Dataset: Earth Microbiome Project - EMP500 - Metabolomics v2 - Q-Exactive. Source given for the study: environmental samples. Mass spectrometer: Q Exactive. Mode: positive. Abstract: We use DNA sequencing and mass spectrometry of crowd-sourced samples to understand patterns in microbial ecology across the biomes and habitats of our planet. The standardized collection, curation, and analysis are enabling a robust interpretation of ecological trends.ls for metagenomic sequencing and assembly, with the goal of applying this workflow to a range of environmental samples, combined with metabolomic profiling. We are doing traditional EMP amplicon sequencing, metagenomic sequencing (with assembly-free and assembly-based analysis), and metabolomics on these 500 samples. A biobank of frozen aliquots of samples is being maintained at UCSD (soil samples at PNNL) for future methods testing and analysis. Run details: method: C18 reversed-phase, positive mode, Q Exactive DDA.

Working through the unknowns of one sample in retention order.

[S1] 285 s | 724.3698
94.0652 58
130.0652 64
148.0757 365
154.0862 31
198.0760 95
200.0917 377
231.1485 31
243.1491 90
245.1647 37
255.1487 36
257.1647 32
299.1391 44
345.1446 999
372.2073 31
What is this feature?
Fragments with one fitting formula: 130.0652 C9H8N+, 94.0652 C6H8N+.

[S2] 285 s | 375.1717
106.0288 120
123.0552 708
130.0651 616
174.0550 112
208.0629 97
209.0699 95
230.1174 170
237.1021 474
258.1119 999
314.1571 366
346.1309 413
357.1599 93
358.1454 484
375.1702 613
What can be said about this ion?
Mass differences fit NH3 to 358.1454. Tentative formulas, best first: C20H24FN2O4+ 0.67. The first would be C20H23FN2O4 as [M+H]+. Assuming C20H24FN2O4+: fragment formulas: 358.1454 C20H21FNO4+, 357.1599 C20H22FN2O3+, 258.1119 C15H16NO3+, 237.1021 C15H13N2O+, 230.1174 C14H16NO2+, 174.0550 C10H8NO2+, 130.0651 C9H8N+, 123.0552 C6H7N2O+, 106.0288 C6H4NO+.

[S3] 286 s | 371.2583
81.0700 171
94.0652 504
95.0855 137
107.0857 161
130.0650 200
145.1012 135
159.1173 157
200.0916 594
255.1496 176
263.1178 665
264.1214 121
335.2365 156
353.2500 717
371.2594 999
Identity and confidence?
Ion formula C24H35O3+; adduct and structure open.

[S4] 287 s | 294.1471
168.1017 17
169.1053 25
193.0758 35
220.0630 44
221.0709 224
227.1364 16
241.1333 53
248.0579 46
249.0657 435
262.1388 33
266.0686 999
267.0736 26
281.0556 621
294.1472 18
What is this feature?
Reads as metal adduct ion. (p = 0.58)

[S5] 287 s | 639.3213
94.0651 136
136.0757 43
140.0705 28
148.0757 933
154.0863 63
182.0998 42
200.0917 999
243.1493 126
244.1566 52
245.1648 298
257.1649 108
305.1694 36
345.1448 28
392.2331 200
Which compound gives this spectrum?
Fragments with one fitting formula: 154.0863 C8H12NO2+, 94.0651 C6H8N+. Tentative formulas, best first: C34H47N4O6S+ 0.13.

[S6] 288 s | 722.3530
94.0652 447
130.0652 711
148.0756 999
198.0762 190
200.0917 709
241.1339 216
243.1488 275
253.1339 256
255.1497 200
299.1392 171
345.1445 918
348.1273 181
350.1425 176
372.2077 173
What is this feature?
Fragments with one fitting formula: 130.0652 C9H8N+, 94.0652 C6H8N+. Commonly read as 130.0652 (indole methylene), though other structures fit.

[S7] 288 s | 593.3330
94.0651 118 C6H8N+
122.0964 49 C8H12N+
124.0758 50 C7H10NO+
134.0600 157 C8H8NO+
136.0764 34
136.1121 999 C9H14N+
148.0757 713 C9H10NO+
149.0795 33
154.0863 65 C8H12NO2+
200.0916 771 C9H14NO4+
201.0953 41
259.1806 492 C16H23N2O+
269.1648 990 C17H21N2O+
468.2490 190 C26H34N3O5+ (loss of C7H11NO)
Which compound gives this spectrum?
Tentative composition C33H45N4O6+. This scan alone may not settle the call. (p = 0.65).
Possible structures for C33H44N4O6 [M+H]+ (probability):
0.25 Urobilinogen, CCC1=C(C)C(Cc2[nH]c(Cc3[nH]c(CC4NC(=O)C(C)=C4CC)c(C)c3CCC(=O)O)c(CCC(=O)O)c2C)NC1=O
0.75 other

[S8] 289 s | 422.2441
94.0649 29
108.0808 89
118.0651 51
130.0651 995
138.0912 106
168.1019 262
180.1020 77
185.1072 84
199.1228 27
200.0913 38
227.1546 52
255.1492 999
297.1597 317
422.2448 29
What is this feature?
Tentative formulas, best first: C25H32N3O3+ 0.81. The first would be C25H31N3O3 as [M+H]+. Assuming C25H32N3O3+: peaks explained: 297.1597 C18H21N2O2+, 255.1492 C16H19N2O+, 227.1546 C15H19N2+, 185.1072 C12H13N2+, 180.1020 C10H14NO2+, 168.1019 C9H14NO2+, 138.0912 C8H12NO+, 130.0651 C9H8N+, 118.0651 C8H8N+, 108.0808 C7H10N+.
